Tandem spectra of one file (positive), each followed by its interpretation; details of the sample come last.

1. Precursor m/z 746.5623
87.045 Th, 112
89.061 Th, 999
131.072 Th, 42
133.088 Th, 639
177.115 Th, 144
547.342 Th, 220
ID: Ion formula probably C37H80NO13+. Elutes at 13.2 min.

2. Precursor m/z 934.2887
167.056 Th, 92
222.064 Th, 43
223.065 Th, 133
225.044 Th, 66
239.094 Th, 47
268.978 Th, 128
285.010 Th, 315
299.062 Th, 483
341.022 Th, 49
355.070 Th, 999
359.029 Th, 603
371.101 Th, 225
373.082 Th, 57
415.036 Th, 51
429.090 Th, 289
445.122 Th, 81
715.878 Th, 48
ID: Reads as siloxane background ion. (p = 0.95). Elutes at 13.1 min.

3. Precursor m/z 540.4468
89.059 Th, 999
133.086 Th, 673
177.112 Th, 122
239.149 Th, 44 C10H23O6+
283.176 Th, 46 C12H27O7+
327.201 Th, 522 C14H31O8+
ID: [M+NH4]+ of C28H58O8; a weak lead is CCCCCCCCCCCCCCOCCOCCOCCOCCOCCOCCOCCO or something close to it. (p = 0.61). Elutes at 13.1 min.
Possible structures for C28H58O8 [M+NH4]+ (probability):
- CCCCCCCCCCCCCCOCCOCCOCCOCCOCCOCCOCCO: 0.61
- other: 0.39

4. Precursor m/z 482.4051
89.060 Th, 999
133.086 Th, 586
177.112 Th, 127
195.123 Th, 52 C8H19O5+
239.149 Th, 52 C10H23O6+
283.175 Th, 637 C12H27O7+ (loss of C13H29N)
ID: C25H56NO7+; most likely C25H52O7 as [M+NH4]+. No structure assigned. (p = 0.89). Elutes at 13.2 min.
Possible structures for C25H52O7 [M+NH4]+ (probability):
- CCCCCCCCCCCCCOCCOCCOCCOCCOCCOCCO: 0.27
- CCCCCCCCCCCC(C)OCCOCCOCCOCCOCCOCCO (in silico): 0.08
- other: 0.65

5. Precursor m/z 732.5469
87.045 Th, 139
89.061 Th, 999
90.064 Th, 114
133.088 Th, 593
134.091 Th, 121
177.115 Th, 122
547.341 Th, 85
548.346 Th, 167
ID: Ion formula probably C36H78NO13+. Elutes at 13.2 min.

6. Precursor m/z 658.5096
87.044 Th, 78 C4H7O2+
89.059 Th, 999 C4H9O2+
133.086 Th, 611 C6H13O3+
177.112 Th, 138 C8H17O4+
459.279 Th, 285 C20H43O11+ (loss of C13H29N)
ID: C33H72NO11+; most likely C33H68O11 as [M+NH4]+. No structure assigned. (p = 0.78). Elutes at 13.1 min.
Possible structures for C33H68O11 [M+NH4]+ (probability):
- C13-Alcohol-10-ethoxylate, CCCCCCCCCCCCCOCCOCCOCCOCCOCCOCCOCCOCCOCCOCCO: 0.23
- CCCCCCCCCCCC(C)OCCOCCOCCOCCOCCOCCOCCOCCOCCOCCO: 0.20
- CC(C)CCCCCCCCCCOCCOCCOCCOCCOCCOCCOCCOCCOCCOCCO: 0.05
- other: 0.52

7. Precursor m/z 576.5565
89.060 Th, 524
133.086 Th, 286
151.096 Th, 54 C6H15O4+
177.112 Th, 67
195.123 Th, 999 C8H19O5+
ID: C34H74NO5+; most likely C34H70O5 as [M+NH4]+. No structure assigned. (p = 0.87). Elutes at 13.1 min.
Possible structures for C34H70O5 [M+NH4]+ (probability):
- CCCCCCCCCCCCCCCCCCCCCCCCCCOCCOCCOCCOCCO (in silico): 0.17
- CCCCCCCCCCCCCOCCOCCOCCOCCOCCCCCCCCCCCCC: 0.07
- other: 0.76

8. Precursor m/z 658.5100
87.044 Th, 81 C4H7O2+
89.059 Th, 999 C4H9O2+
133.086 Th, 624 C6H13O3+
177.112 Th, 145 C8H17O4+
459.279 Th, 298 C20H43O11+ (loss of C13H29N)
ID: C33H72NO11+; most likely C33H68O11 as [M+NH4]+. No structure assigned. Likely class: Organooxygen compounds. (p = 0.78). Elutes at 13.2 min.
Possible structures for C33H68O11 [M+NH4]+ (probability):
- C13-Alcohol-10-ethoxylate, CCCCCCCCCCCCCOCCOCCOCCOCCOCCOCCOCCOCCOCCOCCO: 0.23
- CCCCCCCCCCCC(C)OCCOCCOCCOCCOCCOCCOCCOCCOCCOCCO: 0.20
- CC(C)CCCCCCCCCCOCCOCCOCCOCCOCCOCCOCCOCCOCCOCCO: 0.05
- other: 0.52

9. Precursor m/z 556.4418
87.044 Th, 40 C4H7O2+
89.059 Th, 999 C4H9O2+
133.086 Th, 635 C6H13O3+
177.112 Th, 136 C8H17O4+
371.227 Th, 428 C16H35O9+ (loss of C12H27N)
ID: [M+NH4]+ of C28H58O9; probably Octaethylene glycol monododecyl ether, CCCCCCCCCCCCOCCOCCOCCOCCOCCOCCOCCOCCO or a near isomer. Likely class: Organooxygen compounds. (p = 0.75). Elutes at 13.2 min.
Possible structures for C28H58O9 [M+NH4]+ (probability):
- Octaethylene glycol monododecyl ether, CCCCCCCCCCCCOCCOCCOCCOCCOCCOCCOCCOCCO: 0.75
- other: 0.25

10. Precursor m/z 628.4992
87.044 Th, 61 C4H7O2+
89.060 Th, 999 C4H9O2+
133.086 Th, 632 C6H13O3+
177.112 Th, 132 C8H17O4+
415.254 Th, 341 C18H39O10+
ID: [M+NH4]+ of C32H66O10; a weak lead is CCCCCCCCCCCCCCOCCOCCOCCOCCOCCOCCOCCOCCOCCO or something close to it. (p = 0.66). Elutes at 13.2 min.
Possible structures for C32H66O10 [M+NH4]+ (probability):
- CCCCCCCCCCCCCCOCCOCCOCCOCCOCCOCCOCCOCCOCCO: 0.66
- other: 0.34

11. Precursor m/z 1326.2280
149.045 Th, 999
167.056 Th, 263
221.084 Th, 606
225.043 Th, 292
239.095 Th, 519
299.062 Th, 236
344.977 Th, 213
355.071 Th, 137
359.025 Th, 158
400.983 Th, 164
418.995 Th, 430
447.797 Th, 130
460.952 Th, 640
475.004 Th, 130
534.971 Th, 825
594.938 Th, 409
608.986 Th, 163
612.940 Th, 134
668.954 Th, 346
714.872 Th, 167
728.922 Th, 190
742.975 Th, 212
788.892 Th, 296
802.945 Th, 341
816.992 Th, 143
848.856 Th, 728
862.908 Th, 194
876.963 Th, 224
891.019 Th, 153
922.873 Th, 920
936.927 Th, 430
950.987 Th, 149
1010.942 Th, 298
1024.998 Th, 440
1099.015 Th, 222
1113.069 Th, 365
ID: By mass alone: 149.045 C5H9O5+. No formula scored well. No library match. Elutes at 13.1 min.

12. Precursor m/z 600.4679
87.044 Th, 65 C4H7O2+
89.059 Th, 999 C4H9O2+
133.086 Th, 630 C6H13O3+
177.112 Th, 137 C8H17O4+
415.254 Th, 321 C18H39O10+ (loss of C12H27N)
ID: [M+NH4]+ of C30H62O10; probably Polidocanol, CCCCCCCCCCCCOCCOCCOCCOCCOCCOCCOCCOCCOCCO or a near isomer. Likely class: Organooxygen compounds. (p = 0.86). Elutes at 13.1 min.
Possible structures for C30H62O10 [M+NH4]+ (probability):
- Polidocanol, CCCCCCCCCCCCOCCOCCOCCOCCOCCOCCOCCOCCOCCO: 0.86
- other: 0.14

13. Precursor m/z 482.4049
89.059 Th, 999
133.086 Th, 570
177.112 Th, 124
195.122 Th, 50 C8H19O5+
239.149 Th, 52 C10H23O6+
283.175 Th, 614 C12H27O7+ (loss of C13H29N)
ID: C25H56NO7+; most likely C25H52O7 as [M+NH4]+. No structure assigned. Likely class: Organooxygen compounds. (p = 0.89). Elutes at 13.1 min.
Possible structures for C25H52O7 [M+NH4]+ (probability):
- CCCCCCCCCCCCCOCCOCCOCCOCCOCCOCCO: 0.27
- CCCCCCCCCCCC(C)OCCOCCOCCOCCOCCOCCO (in silico): 0.08
- other: 0.65

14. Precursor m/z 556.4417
87.044 Th, 43 C4H7O2+
89.059 Th, 999 C4H9O2+
133.086 Th, 624 C6H13O3+
177.112 Th, 132 C8H17O4+
283.176 Th, 42 C12H27O7+
327.201 Th, 45 C14H31O8+
371.227 Th, 395 C16H35O9+ (loss of C12H27N)
ID: [M+NH4]+ of C28H58O9; probably Octaethylene glycol monododecyl ether, CCCCCCCCCCCCOCCOCCOCCOCCOCCOCCOCCOCCO or a near isomer. (p = 0.71). Elutes at 13.1 min.
Possible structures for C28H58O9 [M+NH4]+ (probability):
- Octaethylene glycol monododecyl ether, CCCCCCCCCCCCOCCOCCOCCOCCOCCOCCOCCOCCO: 0.71
- other: 0.29

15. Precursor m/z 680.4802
89.059 Th, 145
133.085 Th, 71
383.140 Th, 97 C22H24O4P+
439.203 Th, 356 C26H32O4P+
495.266 Th, 999 C30H40O4P+ (loss of C12H27N)
551.328 Th, 575 C34H48O4P+ (loss of C8H19N)
607.391 Th, 483 C38H56O4P+ (loss of C4H11N)
663.453 Th, 277 C42H64O4P+ (loss of NH3)
ID: Tentatively Tris(2,4-di-tert-butylphenyl)phosphate, CC(C)(C)c1ccc(OP(=O)(Oc2ccc(C(C)(C)C)cc2C(C)(C)C)Oc2ccc(C(C)(C)C)cc2C(C)(C)C)c(C(C)(C)C)c1 (C42H63O4P, [M+NH4]+). (p = 0.62). Elutes at 13.1 min.
Possible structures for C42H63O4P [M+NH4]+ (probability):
- Tris(2,4-di-tert-butylphenyl)phosphate, CC(C)(C)c1ccc(OP(=O)(Oc2ccc(C(C)(C)C)cc2C(C)(C)C)Oc2ccc(C(C)(C)C)cc2C(C)(C)C)c(C(C)(C)C)c1: 0.62
- other: 0.38

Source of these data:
Species: Amycolatopsis japonicum
Acquired on: Orbitrap ID-X
Preparation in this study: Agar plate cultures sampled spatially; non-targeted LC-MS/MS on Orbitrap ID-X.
Setting: agar plate
Data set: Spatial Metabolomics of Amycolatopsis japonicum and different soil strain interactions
